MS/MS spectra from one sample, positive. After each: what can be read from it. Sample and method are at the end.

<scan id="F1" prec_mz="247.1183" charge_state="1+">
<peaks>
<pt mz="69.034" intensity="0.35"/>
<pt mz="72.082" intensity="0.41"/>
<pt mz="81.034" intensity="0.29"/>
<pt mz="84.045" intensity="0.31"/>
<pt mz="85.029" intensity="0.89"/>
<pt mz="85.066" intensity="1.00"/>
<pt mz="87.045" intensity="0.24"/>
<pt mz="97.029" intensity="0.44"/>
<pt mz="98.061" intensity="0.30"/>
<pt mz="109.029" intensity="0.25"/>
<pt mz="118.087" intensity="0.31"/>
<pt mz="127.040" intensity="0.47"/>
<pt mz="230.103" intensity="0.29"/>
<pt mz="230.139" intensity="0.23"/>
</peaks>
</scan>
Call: Losses from the precursor: C6H10O5 to 85.066. Small ions: 127.040 C6H7O3+, 118.087 C5H12NO2+, 98.061 C5H8NO+, 97.029 C5H5O2+, 87.045 C4H7O2+, 85.066 C5H9O+, 85.029 C4H5O2+, 84.045 C4H6NO+, 81.034 C5H5O+. Formula: undetermined. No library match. Eluted at 1.0 min.

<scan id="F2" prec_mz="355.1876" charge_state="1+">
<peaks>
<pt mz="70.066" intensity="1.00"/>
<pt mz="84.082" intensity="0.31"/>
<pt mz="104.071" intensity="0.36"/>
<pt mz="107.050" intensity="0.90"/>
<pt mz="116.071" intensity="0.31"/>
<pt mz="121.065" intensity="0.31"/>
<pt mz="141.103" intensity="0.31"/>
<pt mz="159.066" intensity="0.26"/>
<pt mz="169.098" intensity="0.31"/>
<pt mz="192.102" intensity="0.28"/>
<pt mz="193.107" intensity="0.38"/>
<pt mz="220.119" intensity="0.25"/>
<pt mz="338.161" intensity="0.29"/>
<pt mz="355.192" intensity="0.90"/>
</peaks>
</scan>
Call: Losses from the precursor: NH3 to 338.161. Small ions: 169.098 C8H13N2O2+, 159.066 C7H11O4+, 141.103 C7H13N2O+, 121.065 C8H9O+, 116.071 C5H10NO2+, 107.050 C7H7O+, 104.071 C4H10NO2+, 84.082 C5H10N+. Formula: undetermined. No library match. Eluted at 1.0 min.

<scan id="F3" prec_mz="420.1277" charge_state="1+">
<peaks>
<pt mz="70.066" intensity="0.04" label="C4H8N+"/>
<pt mz="72.082" intensity="0.04" label="C4H10N+"/>
<pt mz="86.097" intensity="0.03" label="C5H12N+"/>
<pt mz="107.050" intensity="0.02" label="C7H7O+"/>
<pt mz="116.071" intensity="0.04" label="C5H10NO2+"/>
<pt mz="120.081" intensity="0.07" label="C8H10N+"/>
<pt mz="175.119" intensity="0.03"/>
<pt mz="190.098" intensity="0.02"/>
<pt mz="190.145" intensity="0.04" label="C9H20NO3+"/>
<pt mz="208.061" intensity="0.03" label="C10H10NO4+"/>
<pt mz="219.150" intensity="0.01"/>
<pt mz="337.141" intensity="0.01"/>
<pt mz="403.175" intensity="0.07"/>
<pt mz="420.128" intensity="1.00" label="precursor"/>
</peaks>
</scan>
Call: Tentatively CC(C)(COC1OC(CO)C(O)C(O)C1O)C(O)C(=O)NCCC(=O)O or a related isomer (C15H27NO10, [M+K]+). Another ion of the same compound would help confirm this. Eluted at 1.0 min.

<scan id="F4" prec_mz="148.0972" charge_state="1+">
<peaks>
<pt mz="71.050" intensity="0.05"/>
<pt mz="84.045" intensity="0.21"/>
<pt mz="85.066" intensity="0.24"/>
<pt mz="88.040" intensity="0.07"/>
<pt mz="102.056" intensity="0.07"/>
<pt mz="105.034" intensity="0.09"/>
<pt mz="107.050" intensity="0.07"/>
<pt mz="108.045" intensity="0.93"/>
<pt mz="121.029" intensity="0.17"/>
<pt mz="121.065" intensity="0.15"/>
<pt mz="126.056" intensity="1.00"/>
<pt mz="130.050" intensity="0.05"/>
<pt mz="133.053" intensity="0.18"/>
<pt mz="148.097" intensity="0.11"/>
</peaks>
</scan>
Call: Composition C6H14NO3+; not identified further. Much of the strong signal is not assigned to this ion. Eluted at 1.0 min.

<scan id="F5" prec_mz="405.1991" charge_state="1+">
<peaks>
<pt mz="72.082" intensity="0.31" label="C4H10N+"/>
<pt mz="84.082" intensity="0.22" label="C5H10N+"/>
<pt mz="86.097" intensity="0.33" label="C5H12N+"/>
<pt mz="90.056" intensity="0.26" label="C3H8NO2+"/>
<pt mz="100.076" intensity="1.00" label="C5H10NO+"/>
<pt mz="107.050" intensity="0.25" label="C7H7O+"/>
<pt mz="116.071" intensity="0.23" label="C5H10NO2+"/>
<pt mz="117.103" intensity="0.29" label="C5H13N2O+"/>
<pt mz="130.087" intensity="0.23" label="C6H12NO2+"/>
<pt mz="137.060" intensity="0.49" label="C8H9O2+"/>
<pt mz="156.077" intensity="0.28" label="C6H10N3O2+"/>
<pt mz="168.066" intensity="0.22" label="C8H10NO3+"/>
<pt mz="387.189" intensity="0.87" label="C16H27N4O7+ (loss of H2O)"/>
<pt mz="405.204" intensity="0.34" label="precursor"/>
</peaks>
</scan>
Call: Tentatively CC(=O)NCCCNC(=O)CC(O)(CC(=O)NCCCN(O)C(C)=O)C(=O)O or a related isomer (C16H28N4O8, [M+H]+). Eluted at 1.0 min.
Ranked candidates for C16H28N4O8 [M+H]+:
31% CC(=O)NCCCNC(=O)CC(O)(CC(=O)NCCCN(O)C(C)=O)C(=O)O
69% something else

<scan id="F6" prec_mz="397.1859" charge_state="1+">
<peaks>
<pt mz="70.066" intensity="1.00" label="C4H8N+"/>
<pt mz="86.097" intensity="0.12" label="C5H12N+"/>
<pt mz="107.050" intensity="0.11" label="C7H7O+"/>
<pt mz="109.029" intensity="0.04" label="C6H5O2+"/>
<pt mz="110.072" intensity="0.08" label="C5H8N3+"/>
<pt mz="128.071" intensity="0.08" label="C6H10NO2+"/>
<pt mz="130.087" intensity="0.13" label="C6H12NO2+"/>
<pt mz="132.102" intensity="0.11" label="C6H14NO2+"/>
<pt mz="137.060" intensity="0.06" label="C8H9O2+"/>
<pt mz="156.077" intensity="0.12" label="C6H10N3O2+"/>
<pt mz="256.119" intensity="0.05"/>
<pt mz="274.130" intensity="0.12"/>
<pt mz="397.188" intensity="0.06" label="precursor"/>
</peaks>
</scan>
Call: C21H25N4O4+; most likely C21H24N4O4 as [M+H]+. No structure assigned. Eluted at 1.0 min.

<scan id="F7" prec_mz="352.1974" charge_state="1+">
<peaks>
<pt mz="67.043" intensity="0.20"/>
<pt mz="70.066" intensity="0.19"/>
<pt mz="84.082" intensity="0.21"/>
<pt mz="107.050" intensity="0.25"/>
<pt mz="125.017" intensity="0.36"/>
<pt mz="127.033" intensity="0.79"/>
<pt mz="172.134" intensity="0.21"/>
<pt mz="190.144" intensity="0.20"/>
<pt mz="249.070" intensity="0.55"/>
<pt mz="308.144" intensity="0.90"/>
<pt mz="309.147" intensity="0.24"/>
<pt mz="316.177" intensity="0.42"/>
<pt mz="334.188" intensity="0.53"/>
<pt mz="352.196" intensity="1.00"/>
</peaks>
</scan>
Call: Losses from the precursor: H2O to 334.188, 2 H2O to 316.177, C6H10O5 to 190.144, C6H12O6 to 172.134. Small ions: 107.050 C7H7O+, 84.082 C5H10N+. Formula: undetermined. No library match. Eluted at 1.0 min.

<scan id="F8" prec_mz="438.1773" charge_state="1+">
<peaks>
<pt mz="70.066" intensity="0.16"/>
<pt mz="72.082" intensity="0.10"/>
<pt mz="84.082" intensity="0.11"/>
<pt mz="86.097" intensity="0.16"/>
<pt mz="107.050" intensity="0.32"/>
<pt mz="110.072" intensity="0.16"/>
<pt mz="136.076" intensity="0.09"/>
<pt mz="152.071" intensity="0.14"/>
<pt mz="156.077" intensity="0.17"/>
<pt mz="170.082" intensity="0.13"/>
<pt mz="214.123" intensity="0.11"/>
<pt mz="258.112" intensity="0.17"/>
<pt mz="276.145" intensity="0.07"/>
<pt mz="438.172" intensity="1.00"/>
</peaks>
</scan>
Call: Small ions: 170.082 C8H12NO3+, 156.077 C6H10N3O2+, 152.071 C8H10NO2+, 136.076 C8H10NO+, 110.072 C5H8N3+, 107.050 C7H7O+, 86.097 C5H12N+, 84.082 C5H10N+. Formula: undetermined. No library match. Eluted at 1.0 min.

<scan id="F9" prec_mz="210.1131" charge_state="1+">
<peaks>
<pt mz="86.061" intensity="0.07" label="C4H8NO+ (loss of C7H8O2)"/>
<pt mz="87.045" intensity="0.16" label="C4H7O2+ (loss of C7H9NO)"/>
<pt mz="104.071" intensity="0.44" label="C4H10NO2+ (loss of C7H6O)"/>
<pt mz="107.050" intensity="1.00" label="C7H7O+ (loss of C4H9NO2)"/>
<pt mz="108.053" intensity="0.09"/>
</peaks>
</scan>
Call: C11H16NO3+; most likely C11H15NO3 as [M+H]+. No structure assigned. Eluted at 1.0 min.

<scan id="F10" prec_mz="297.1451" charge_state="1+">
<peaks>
<pt mz="72.082" intensity="0.07" label="C4H10N+"/>
<pt mz="101.061" intensity="0.28" label="C5H9O2+ (loss of C9H12N2O3)"/>
<pt mz="107.050" intensity="0.17" label="C7H7O+ (loss of C7H14N2O4)"/>
<pt mz="119.071" intensity="0.13" label="C5H11O3+ (loss of C9H10N2O2)"/>
<pt mz="121.066" intensity="0.07" label="C8H9O+ (loss of C6H12N2O4)"/>
<pt mz="122.072" intensity="0.34"/>
<pt mz="125.072" intensity="0.07" label="C6H9N2O+ (loss of C8H12O4)"/>
<pt mz="145.077" intensity="0.07" label="C9H9N2+ (loss of C5H12O5)"/>
<pt mz="163.087" intensity="0.30" label="C9H11N2O+ (loss of C5H10O4)"/>
<pt mz="166.073" intensity="0.12"/>
<pt mz="192.087" intensity="0.07" label="C7H14NO5+ (loss of C7H7N)"/>
<pt mz="235.181" intensity="0.07"/>
<pt mz="279.146" intensity="0.08"/>
<pt mz="297.146" intensity="1.00" label="precursor"/>
</peaks>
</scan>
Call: Best ion formula, uncertain: C14H21N2O5+. Another ion of the same compound would help confirm this. Eluted at 0.9 min.

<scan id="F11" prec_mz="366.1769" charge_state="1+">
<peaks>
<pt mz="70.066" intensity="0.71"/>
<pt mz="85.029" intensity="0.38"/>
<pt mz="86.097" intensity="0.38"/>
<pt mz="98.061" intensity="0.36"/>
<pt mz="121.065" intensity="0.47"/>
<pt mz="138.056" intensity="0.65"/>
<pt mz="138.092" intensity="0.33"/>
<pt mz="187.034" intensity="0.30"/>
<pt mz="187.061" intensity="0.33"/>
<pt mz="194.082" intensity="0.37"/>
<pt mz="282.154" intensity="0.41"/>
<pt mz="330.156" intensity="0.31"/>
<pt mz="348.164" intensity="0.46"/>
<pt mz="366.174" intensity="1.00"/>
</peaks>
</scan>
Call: Losses from the precursor: 2 H2O to 330.156. Small ions: 138.092 C8H12NO+, 138.056 C7H8NO2+, 121.065 C8H9O+, 98.061 C5H8NO+, 86.097 C5H12N+, 85.029 C4H5O2+. Formula: undetermined. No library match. Eluted at 0.9 min.

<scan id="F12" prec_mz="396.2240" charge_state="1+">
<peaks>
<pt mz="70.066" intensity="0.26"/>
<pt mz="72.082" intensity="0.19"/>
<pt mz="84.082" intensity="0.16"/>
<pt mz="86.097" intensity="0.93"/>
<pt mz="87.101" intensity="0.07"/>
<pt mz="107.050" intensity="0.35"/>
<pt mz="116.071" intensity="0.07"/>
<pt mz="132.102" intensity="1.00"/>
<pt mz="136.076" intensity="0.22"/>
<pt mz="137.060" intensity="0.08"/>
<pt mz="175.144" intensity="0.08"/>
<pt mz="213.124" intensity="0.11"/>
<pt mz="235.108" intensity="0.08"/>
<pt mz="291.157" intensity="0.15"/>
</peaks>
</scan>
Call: Ranked ion formulas (unconfirmed): C17H34NO9+ (60% of fragment height). Under C17H34NO9+: assigned ions: 137.060 C8H9O2+, 107.050 C7H7O+. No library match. Eluted at 1.0 min.

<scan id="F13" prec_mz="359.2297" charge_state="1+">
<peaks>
<pt mz="69.034" intensity="0.13" label="C4H5O+"/>
<pt mz="72.082" intensity="0.33" label="C4H10N+"/>
<pt mz="85.029" intensity="0.78" label="C4H5O2+"/>
<pt mz="86.097" intensity="0.71" label="C5H12N+"/>
<pt mz="107.050" intensity="0.17" label="C7H7O+"/>
<pt mz="127.040" intensity="0.38" label="C6H7O3+"/>
<pt mz="130.051" intensity="0.41" label="C5H8NO3+"/>
<pt mz="137.060" intensity="0.16" label="C8H9O2+"/>
<pt mz="145.050" intensity="0.47" label="C6H9O4+"/>
<pt mz="147.077" intensity="0.84" label="C5H11N2O3+"/>
<pt mz="163.061" intensity="1.00" label="C6H11O5+ (loss of C10H20N4)"/>
<pt mz="185.166" intensity="0.16" label="C10H21N2O+ (loss of C6H10N2O4)"/>
<pt mz="325.114" intensity="0.14"/>
<pt mz="359.229" intensity="0.19" label="precursor"/>
</peaks>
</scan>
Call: Best ion formula, uncertain: C16H31N4O5+. The call may need more than this one scan. Eluted at 0.9 min.

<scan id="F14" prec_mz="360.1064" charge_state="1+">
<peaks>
<pt mz="61.029" intensity="0.08" label="C2H5O2+"/>
<pt mz="69.034" intensity="0.14" label="C4H5O+"/>
<pt mz="72.082" intensity="0.14" label="C4H10N+"/>
<pt mz="84.082" intensity="0.08" label="C5H10N+"/>
<pt mz="85.029" intensity="0.86" label="C4H5O2+"/>
<pt mz="86.097" intensity="0.18" label="C5H12N+"/>
<pt mz="91.040" intensity="0.08" label="C3H7O3+"/>
<pt mz="97.029" intensity="0.10" label="C5H5O2+"/>
<pt mz="127.040" intensity="0.34" label="C6H7O3+"/>
<pt mz="137.060" intensity="0.12" label="C8H9O2+"/>
<pt mz="145.050" intensity="0.45" label="C6H9O4+"/>
<pt mz="163.061" intensity="1.00" label="C6H11O5+ (loss of C7H12KNO3)"/>
<pt mz="325.113" intensity="0.14"/>
<pt mz="360.107" intensity="0.55" label="precursor"/>
</peaks>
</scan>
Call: Best ion formula, uncertain: C13H23KNO8+. Another ion of the same compound would help confirm this. Eluted at 1.0 min.

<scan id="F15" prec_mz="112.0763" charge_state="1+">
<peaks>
<pt mz="67.055" intensity="0.21" label="C5H7+ (loss of CH3NO)"/>
<pt mz="68.050" intensity="0.09" label="C4H6N+ (loss of C2H4O)"/>
<pt mz="69.034" intensity="0.14" label="C4H5O+ (loss of C2H5N)"/>
<pt mz="69.071" intensity="0.05" label="C5H9+ (loss of HNCO)"/>
<pt mz="70.066" intensity="0.91" label="C4H8N+ (loss of C2H2O)"/>
<pt mz="71.050" intensity="0.11" label="C4H7O+ (loss of C2H3N)"/>
<pt mz="71.069" intensity="0.07"/>
<pt mz="84.082" intensity="0.14" label="C5H10N+ (loss of CO)"/>
<pt mz="85.065" intensity="0.07" label="C5H9O+ (loss of HCN)"/>
<pt mz="94.066" intensity="0.30" label="C6H8N+ (loss of H2O)"/>
<pt mz="95.050" intensity="0.09" label="C6H7O+ (loss of NH3)"/>
<pt mz="95.061" intensity="0.52"/>
<pt mz="96.045" intensity="0.27" label="C5H6NO+ (loss of CH4)"/>
<pt mz="112.076" intensity="1.00" label="precursor"/>
</peaks>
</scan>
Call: C6H10NO+; most likely C6H9NO as [M+H]+. No structure assigned. Eluted at 1.0 min.

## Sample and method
Organism: Cyrtopodium glutiniferum
Instrument: Q Exactive Plus
Study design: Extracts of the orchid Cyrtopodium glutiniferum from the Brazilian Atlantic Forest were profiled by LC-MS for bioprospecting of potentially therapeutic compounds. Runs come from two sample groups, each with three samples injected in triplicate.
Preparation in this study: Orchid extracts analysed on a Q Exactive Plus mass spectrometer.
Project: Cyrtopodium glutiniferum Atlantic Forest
